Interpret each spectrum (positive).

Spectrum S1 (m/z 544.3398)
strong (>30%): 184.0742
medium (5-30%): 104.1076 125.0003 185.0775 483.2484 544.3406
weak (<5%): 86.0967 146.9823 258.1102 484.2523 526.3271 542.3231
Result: Likely the lipid LPC 20:4 (C28H50NO7P, [M+H]+). Estimated probability 0.88. Observed at 376 s.
Peak assignments: 86.0967 = C5H12N+; 104.1076 = C5H14NO+; 125.0003 = C2H6O4P+; 184.0742 = C5H15NO4P+; 544.3406 = C28H51NO7P+ (precursor)

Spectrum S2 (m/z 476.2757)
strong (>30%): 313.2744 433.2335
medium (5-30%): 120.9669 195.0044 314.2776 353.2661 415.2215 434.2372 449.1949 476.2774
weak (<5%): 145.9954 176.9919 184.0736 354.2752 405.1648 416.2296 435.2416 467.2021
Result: Tentatively the lipid LPE 16:0 (C21H44NO7P, [M+Na]+). Estimated probability 0.60. Observed at 383 s.
Peak assignments: 195.0044 = C3H9NaO6P+; 313.2744 = C19H37O3+; 433.2335 = C19H39NaO7P+ (C2H5N lost); 476.2774 = C21H44NNaO7P+ (precursor)

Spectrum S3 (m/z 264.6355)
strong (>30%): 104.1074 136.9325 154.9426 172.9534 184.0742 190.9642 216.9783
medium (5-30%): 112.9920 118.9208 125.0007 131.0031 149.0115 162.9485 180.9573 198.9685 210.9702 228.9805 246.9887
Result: Likely inorganic or metal-containing ion. A better scan would help confirm this. Estimated probability 0.78. Observed at 384 s.

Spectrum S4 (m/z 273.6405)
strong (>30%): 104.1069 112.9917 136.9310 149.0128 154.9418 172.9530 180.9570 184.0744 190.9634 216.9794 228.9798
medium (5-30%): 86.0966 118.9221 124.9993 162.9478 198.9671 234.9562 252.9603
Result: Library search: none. Formula: undetermined. Observed at 385 s.

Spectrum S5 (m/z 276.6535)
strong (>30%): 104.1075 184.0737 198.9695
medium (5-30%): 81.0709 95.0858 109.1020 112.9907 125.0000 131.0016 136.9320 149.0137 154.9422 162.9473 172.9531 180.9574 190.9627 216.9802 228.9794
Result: Likely inorganic or metal-containing ion. A better scan would help confirm this. Estimated probability 0.61. Observed at 387 s.

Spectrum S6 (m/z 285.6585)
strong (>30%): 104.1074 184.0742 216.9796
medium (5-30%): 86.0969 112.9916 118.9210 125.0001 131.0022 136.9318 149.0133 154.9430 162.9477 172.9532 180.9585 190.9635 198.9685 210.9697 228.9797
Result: Likely inorganic or metal-containing ion. A better scan would help confirm this. Estimated probability 0.78. Observed at 387 s.

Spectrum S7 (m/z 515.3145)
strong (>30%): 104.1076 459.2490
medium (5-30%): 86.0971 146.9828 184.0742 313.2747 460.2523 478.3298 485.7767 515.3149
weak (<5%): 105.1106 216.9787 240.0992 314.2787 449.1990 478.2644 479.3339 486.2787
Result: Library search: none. Formula: undetermined. Observed at 388 s.

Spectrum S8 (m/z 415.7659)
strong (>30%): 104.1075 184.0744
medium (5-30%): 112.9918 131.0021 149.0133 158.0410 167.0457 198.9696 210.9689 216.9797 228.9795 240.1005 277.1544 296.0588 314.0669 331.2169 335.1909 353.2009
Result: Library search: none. Formula: undetermined. Observed at 388 s.

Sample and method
Source: Mus musculus
MS platform: impact
Preparation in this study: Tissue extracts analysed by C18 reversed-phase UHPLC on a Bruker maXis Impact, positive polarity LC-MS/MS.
Material: uterus
Treatment: GBS colonization
Method: C18 RP-UHPLC positive maXis Impact
Keywords: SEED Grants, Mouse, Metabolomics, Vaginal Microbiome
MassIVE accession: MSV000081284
